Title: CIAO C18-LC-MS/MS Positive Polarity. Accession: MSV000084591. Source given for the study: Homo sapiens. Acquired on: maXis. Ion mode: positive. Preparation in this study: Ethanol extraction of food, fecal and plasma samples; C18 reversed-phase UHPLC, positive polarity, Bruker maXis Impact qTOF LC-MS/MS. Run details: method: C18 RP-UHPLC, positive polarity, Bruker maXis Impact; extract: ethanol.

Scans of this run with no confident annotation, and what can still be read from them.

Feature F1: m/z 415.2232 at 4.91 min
97.0655 0.064 = C6H9O+; 108.0814 0.196 = C7H10N+; 117.0704 0.098 = C9H9+; 123.0441 0.299; 123.0803 0.098; 130.0868 0.072 = C6H12NO2+; 134.0968 0.060 = C9H12N+; 150.0915 0.095 = C9H12NO+; 156.1023 0.073 = C8H14NO2+; 160.1134 0.195 = C11H14N+; 166.0855 0.133; 168.1025 1.000 = C9H14NO2+; 169.1067 0.104; 181.0868 0.049; 207.1016 0.054 = C12H15O3+; 209.0787 0.183; 223.0937 0.081; 234.1492 0.623 = C14H20NO2+; 235.1537 0.052; 283.1147 0.099; 293.1854 0.052 = C16H25N2O3+; 343.2036 0.083 = C20H27N2O3+ loss of C3H4O2
C23H31N2O5+; most likely C23H30N2O5 as [M+H]+. No structure assigned.
Possible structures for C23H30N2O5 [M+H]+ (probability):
- CCOC(=O)C(CCc1ccccc1)NC(C)C(=O)N1C(C(=O)O)CC2CC=CC21: 0.10
- CCOC(=O)C(CCc1ccccc1)NC(C)C(=O)N1C(C(=O)O)CC2C=CCC21 (in silico): 0.06
- CCOC(=O)C(CCc1ccccc1)NC1CC23CCCC2CC(C(=O)O)N3C1=O: 0.04
- CCOC(=O)C(CCc1ccccc1)NC(C)C(=O)N1C2C=CC(CC2)C1C(=O)O (in silico): 0.04
- none of these: 0.76

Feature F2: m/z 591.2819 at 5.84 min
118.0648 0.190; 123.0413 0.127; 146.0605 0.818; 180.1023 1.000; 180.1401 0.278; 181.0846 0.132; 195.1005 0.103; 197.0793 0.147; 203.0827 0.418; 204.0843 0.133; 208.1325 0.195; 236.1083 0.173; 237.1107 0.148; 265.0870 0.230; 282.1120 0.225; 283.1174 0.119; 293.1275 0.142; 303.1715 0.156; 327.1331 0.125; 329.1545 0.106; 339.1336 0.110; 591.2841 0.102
Low-mass fragments fit 118.0648 C8H8N+.

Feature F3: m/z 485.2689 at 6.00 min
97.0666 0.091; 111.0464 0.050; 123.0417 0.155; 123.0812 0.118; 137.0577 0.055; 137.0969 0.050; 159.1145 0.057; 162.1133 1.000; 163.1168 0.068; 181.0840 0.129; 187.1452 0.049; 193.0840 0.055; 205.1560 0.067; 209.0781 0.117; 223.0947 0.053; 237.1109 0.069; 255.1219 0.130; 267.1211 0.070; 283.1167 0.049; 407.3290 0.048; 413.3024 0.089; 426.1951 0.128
Precursor loses C3H9N to 426.1951. Low-mass fragments fit 162.1133 C7H16NO3+, 137.0969 C9H13O+.

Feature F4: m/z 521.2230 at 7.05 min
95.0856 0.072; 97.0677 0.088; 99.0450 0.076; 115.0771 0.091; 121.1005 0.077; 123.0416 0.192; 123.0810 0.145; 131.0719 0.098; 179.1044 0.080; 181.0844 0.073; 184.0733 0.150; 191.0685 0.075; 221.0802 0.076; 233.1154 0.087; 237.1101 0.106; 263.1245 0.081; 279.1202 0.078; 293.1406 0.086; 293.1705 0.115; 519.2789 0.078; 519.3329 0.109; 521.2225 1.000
Low-mass fragments fit 99.0450 C5H7O2+, 95.0856 C7H11+.

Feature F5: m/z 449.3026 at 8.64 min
81.0690 0.064; 95.0852 0.069 = C7H11+; 97.0658 0.079 = C6H9O+; 98.9851 0.495 = H4O4P+; 107.0870 0.068; 109.1015 0.130 = C8H13+; 121.1021 0.122; 123.0427 0.068; 123.0803 0.134; 124.0849 0.060; 135.0818 0.082 = C9H11O+; 145.1030 0.099; 155.0106 1.000 = C3H8O5P+; 177.0892 0.079; 183.0407 0.318; 205.0830 0.066; 207.0985 0.066; 209.0771 0.061; 249.1094 0.103; 447.2397 0.066; 447.2798 0.089; 447.3481 0.137
A weak lead: LPA O-20:2, C23H45O6P, [M+H]+.
